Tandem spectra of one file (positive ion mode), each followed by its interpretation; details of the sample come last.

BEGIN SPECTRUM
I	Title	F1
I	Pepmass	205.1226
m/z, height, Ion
160.9919, 100, 
159.0799, 78, C11H11O+ (loss of C2H6O)
131.0856, 72, C10H11+ (loss of C3H6O2)
179.0020, 65, 
161.9979, 58, 
145.1011, 56, C11H13+ (loss of C2H4O2)
180.0090, 43, 
197.0118, 40, 
145.0635, 38, 
158.0735, 35, C11H10O+•
91.0549, 34, C7H7+
116.0622, 34, C9H8+•
161.0601, 32, C10H9O2+ (loss of C3H8)
144.0569, 32, C10H8O+•
173.0965, 28, C12H13O+ (loss of CH4O)
198.0200, 28, 
129.0697, 28, C10H9+ (loss of C3H8O2)
137.0591, 27, C8H9O2+ (loss of C5H8)
131.0490, 25, C9H7O+ (loss of C4H10O)
130.0775, 24, C10H10+•
117.0695, 23, C9H9+ (loss of C4H8O2)
115.0540, 22, C9H7+ (loss of C4H10O2)
105.0698, 21, C8H9+
175.0757, 19, C11H11O2+ (loss of C2H6)
176.0823, 15, 
103.0550, 13, C8H7+
177.0914, 13, C11H13O2+ (loss of C2H4)
160.0835, 12, 
END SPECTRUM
Tentative composition C13H17O2+. (p = 0.89). Retention 252 s.

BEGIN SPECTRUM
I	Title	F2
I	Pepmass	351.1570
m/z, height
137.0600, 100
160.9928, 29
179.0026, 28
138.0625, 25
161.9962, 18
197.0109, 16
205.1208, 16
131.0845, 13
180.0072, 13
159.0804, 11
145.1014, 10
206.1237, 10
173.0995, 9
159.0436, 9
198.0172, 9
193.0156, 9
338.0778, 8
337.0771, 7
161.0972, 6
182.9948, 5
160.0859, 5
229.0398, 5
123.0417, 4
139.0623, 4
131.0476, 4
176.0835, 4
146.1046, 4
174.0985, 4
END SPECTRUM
Ion C20H24NaO4+, likely [M+Na]+ of C20H24O4; structure open. Retention 253 s.

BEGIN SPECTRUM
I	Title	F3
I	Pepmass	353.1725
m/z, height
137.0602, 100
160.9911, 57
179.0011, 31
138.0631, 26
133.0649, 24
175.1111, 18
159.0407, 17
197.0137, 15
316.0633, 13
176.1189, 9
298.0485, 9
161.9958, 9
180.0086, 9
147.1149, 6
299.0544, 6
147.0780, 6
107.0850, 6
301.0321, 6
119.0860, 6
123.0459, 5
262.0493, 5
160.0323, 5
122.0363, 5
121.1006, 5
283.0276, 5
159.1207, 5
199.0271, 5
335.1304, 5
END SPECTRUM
Tentatively dihydroguaiaretic acid, COc1cc(CC(C)C(C)Cc2ccc(O)c(OC)c2)ccc1O or a related isomer (C20H26O4, [M+Na]+). Retention 264 s.

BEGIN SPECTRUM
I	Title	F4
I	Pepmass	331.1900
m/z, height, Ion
137.0598, 100, C8H9O2+
133.0640, 16, C9H9O+
175.1116, 12, C12H15O+
138.0629, 9, 
122.0372, 8, 
END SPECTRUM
Likely dihydroguaiaretic acid, COc1cc(CC(C)C(C)Cc2ccc(O)c(OC)c2)ccc1O (C20H26O4, [M+H]+). Likely class: Dibenzylbutane lignans. (p = 0.73). Retention 265 s.
Possible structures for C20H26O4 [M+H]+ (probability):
- dihydroguaiaretic acid, COc1cc(CC(C)C(C)Cc2ccc(O)c(OC)c2)ccc1O: 0.73
- other: 0.27

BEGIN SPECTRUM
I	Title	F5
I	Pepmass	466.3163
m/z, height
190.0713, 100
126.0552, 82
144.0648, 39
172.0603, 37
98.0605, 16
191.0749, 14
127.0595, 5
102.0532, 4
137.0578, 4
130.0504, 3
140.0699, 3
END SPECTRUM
Small ions: 126.0552 C6H8NO2+, 98.0605 C5H8NO+. No formula scored well. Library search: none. Retention 277 s.

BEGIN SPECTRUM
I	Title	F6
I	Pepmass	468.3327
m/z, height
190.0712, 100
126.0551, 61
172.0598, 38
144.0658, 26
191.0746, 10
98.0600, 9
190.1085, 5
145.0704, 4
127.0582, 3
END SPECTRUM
Small ions: 144.0658 C6H10NO3+, 126.0551 C6H8NO2+, 98.0600 C5H8NO+. No formula scored well. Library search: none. Retention 286 s.

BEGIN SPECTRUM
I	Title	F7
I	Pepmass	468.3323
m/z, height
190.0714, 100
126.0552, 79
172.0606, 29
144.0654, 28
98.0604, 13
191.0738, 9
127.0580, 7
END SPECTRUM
Small ions: 172.0606 C7H10NO4+, 144.0654 C6H10NO3+, 126.0552 C6H8NO2+, 98.0604 C5H8NO+. No formula scored well. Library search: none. Retention 287 s.

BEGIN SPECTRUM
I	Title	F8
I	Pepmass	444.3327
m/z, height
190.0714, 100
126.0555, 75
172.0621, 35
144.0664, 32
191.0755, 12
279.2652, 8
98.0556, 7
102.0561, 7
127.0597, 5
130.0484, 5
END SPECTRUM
Small ions: 172.0621 C8H6N5+, 126.0555 C6H8NO2+. No formula scored well. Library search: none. Retention 302 s.

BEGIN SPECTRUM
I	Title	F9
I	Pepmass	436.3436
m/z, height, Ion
158.0813, 100, C7H12NO3+
112.0757, 25, C6H10NO+
160.0965, 12, C7H14NO3+
159.0844, 7, 
130.0863, 5, C6H12NO2+
84.0805, 4, 
114.0917, 4, 
END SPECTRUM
Tentative composition C26H46NO4+. (p = 0.81). Retention 305 s.

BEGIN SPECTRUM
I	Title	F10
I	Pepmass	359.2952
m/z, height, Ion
135.1170, 100, C10H15+
149.1323, 87, C11H17+
95.0851, 80, C7H11+
121.1016, 57, C9H13+
107.0851, 56, C8H11+
109.1006, 52, C8H13+
163.1490, 44, C12H19+
147.1168, 29, C11H15+
81.0700, 29, C6H9+
133.1021, 25, C10H13+
93.0696, 25, C7H9+
195.1369, 25, 
119.0865, 23, C9H11+
359.2967, 23, C24H39O2+ precursor
189.1647, 23, C14H21+
161.1320, 21, C12H17+
263.2012, 20, C17H27O2+ (loss of C7H12)
249.1855, 19, C16H25O2+
123.1174, 17, C9H15+
177.1637, 17, C13H21+
203.1773, 16, 
177.1267, 15, C12H17O+
163.1116, 15, C11H15O+
323.2764, 13, 
96.0905, 11, 
217.1941, 10, 
121.0639, 10, 
153.0915, 10, C9H13O2+
END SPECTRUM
[M+H-H2O]+ of C24H40O3; best candidate, uncertain: Lithocholic acid, CC(CCC(=O)O)C1CCC2C3CCC4CC(O)CCC4(C)C3CCC12C. (p = 0.59). Retention 321 s.
Possible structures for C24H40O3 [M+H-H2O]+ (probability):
- Lithocholic acid, CC(CCC(=O)O)C1CCC2C3CCC4CC(O)CCC4(C)C3CCC12C: 0.59
- CC(CCC(=O)O)C1CCC2C3CCC4CCCC(O)C4(C)C3CCC12C: 0.04
- 7alpha-Hydroxy-5beta-cholan-24-oic Acid, CC(CCC(=O)O)C1CCC2C3C(O)CC4CCCCC4(C)C3CCC12C: 0.03
- other: 0.34

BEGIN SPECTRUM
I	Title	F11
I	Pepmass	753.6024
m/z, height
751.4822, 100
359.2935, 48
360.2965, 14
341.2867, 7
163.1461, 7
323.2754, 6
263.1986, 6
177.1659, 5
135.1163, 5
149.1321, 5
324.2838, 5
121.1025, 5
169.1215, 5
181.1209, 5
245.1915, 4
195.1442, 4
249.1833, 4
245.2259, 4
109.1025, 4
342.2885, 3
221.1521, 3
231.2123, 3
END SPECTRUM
Ion formula C48H81O6+; adduct and structure open. A better scan would help confirm this. Much of the strong signal is not assigned to this ion. Retention 322 s.

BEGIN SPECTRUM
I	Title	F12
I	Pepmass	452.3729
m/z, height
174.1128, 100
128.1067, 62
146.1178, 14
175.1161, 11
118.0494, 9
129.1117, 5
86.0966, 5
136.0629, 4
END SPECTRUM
Candidate ion formulas, none certain: C27H50NO4+ 0.82. If right, neutral C27H49NO4, [M+H]+. If C27H50NO4+: peaks explained: 174.1128 C8H16NO3+, 146.1178 C7H16NO2+, 128.1067 C7H14NO+, 118.0494 C4H8NO3+, 86.0966 C5H12N+. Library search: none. Retention 322 s.

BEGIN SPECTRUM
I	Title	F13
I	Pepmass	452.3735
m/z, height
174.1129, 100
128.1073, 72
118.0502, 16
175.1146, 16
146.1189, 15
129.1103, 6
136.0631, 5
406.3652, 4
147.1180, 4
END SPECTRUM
Candidate ion formulas, none certain: C27H50NO4+ 0.95. If right, neutral C27H49NO4, [M+H]+. If C27H50NO4+: assigned ions: 174.1129 C8H16NO3+, 128.1073 C7H14NO+, 118.0502 C4H8NO3+. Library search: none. Retention 324 s.

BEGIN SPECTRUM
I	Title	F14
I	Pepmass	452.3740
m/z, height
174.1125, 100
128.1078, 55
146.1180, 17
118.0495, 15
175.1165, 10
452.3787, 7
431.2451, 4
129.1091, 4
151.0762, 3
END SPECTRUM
Small ions: 174.1125 C8H16NO3+, 146.1180 C7H16NO2+, 118.0495 C4H8NO3+. No formula scored well. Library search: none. Retention 328 s.

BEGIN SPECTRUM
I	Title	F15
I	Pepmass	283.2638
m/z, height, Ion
121.1018, 100, C9H13+
135.1162, 94, C10H15+
107.0850, 86, C8H11+
93.0700, 78, C7H9+
97.1013, 74, C7H13+
95.0861, 73, C7H11+
163.1492, 72, 
149.1325, 70, C11H17+
83.0857, 64, C6H11+
139.1111, 53, C9H15O+
81.0707, 49, C6H9+
97.0659, 47, C6H9O+
69.0696, 44, C5H9+
109.1008, 41, C8H13+
177.1636, 39, 
79.0554, 33, 
191.1786, 30, 
239.1789, 27, 
125.0998, 25, 
247.2419, 22, C18H31+ (loss of 2 H2O)
111.0810, 21, C7H11O+
167.1419, 20, 
108.0899, 20, 
91.0546, 17, C7H7+
111.1159, 15, 
123.1170, 15, C9H15+
153.1259, 15, 
141.0686, 13, 
END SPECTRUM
Ion C18H35O2+, likely [M+H]+ of C18H34O2; structure open. (p = 0.85). Retention 334 s.

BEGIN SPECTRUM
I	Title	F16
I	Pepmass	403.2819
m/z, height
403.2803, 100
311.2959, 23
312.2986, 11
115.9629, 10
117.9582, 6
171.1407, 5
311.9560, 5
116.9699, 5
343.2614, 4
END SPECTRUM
Ion formula C23H40NaO4+; adduct and structure open. A better scan would help confirm this. Retention 399 s.

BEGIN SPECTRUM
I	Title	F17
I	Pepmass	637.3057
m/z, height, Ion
581.2428, 100, C29H43O8P2+ (loss of C4H8)
525.1805, 39, C25H35O8P2+
393.0869, 36, C15H23O8P2+
582.2458, 34, 
337.0241, 32, C11H15O8P2+
637.3052, 32, C33H51O8P2+ precursor
526.1843, 11, 
469.1178, 8, C21H27O8P2+
147.1171, 8, C11H15+
394.0913, 6, 
583.2498, 6, 
239.0468, 5, C11H12O4P+
338.0278, 4, 
END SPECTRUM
Tentative composition C33H51O8P2+. (p = 0.58). Retention 410 s.
Possible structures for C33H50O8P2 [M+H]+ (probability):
- CC(C)(C)c1ccc(OP2(=O)OCC3(CO2)COP(=O)(Oc2ccc(C(C)(C)C)cc2C(C)(C)C)OC3)c(C(C)(C)C)c1: 0.47
- other: 0.53

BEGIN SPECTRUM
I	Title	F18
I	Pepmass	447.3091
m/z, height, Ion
447.3075, 100, C25H44NaO5+ precursor
165.0903, 18, C10H13O2+
387.2880, 14, C23H40NaO3+ (loss of C2H4O2)
149.0999, 6, 
83.0830, 4, 
177.0914, 4, C11H13O2+
389.2869, 4, 
187.1140, 4, 
END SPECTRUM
Tentative composition C25H44NaO5+. A better scan would help confirm this. (p = 0.70). Retention 428 s.

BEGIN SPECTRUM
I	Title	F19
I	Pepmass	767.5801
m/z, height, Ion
357.2795, 100, C24H37O2+
358.2847, 34, 
179.0005, 11, 
339.2695, 11, C24H35O+
194.9963, 9, 
355.2604, 7, 
197.0125, 7, 
375.2896, 7, C24H39O3+
215.1806, 5, C16H23+
359.2857, 5, 
214.9879, 5, 
180.0013, 5, 
311.2760, 4, 
340.2793, 4, 
713.5445, 4, 
435.2817, 4, 
180.9860, 4, 
249.0835, 4, 
263.0963, 4, 
714.5707, 4, 
223.1684, 4, 
321.2579, 4, 
213.0088, 3, 
228.9956, 3, 
221.1575, 3, 
449.3141, 3, 
END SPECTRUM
Tentative composition C48H79O7+. A better scan would help confirm this. (p = 0.72). Retention 446 s.
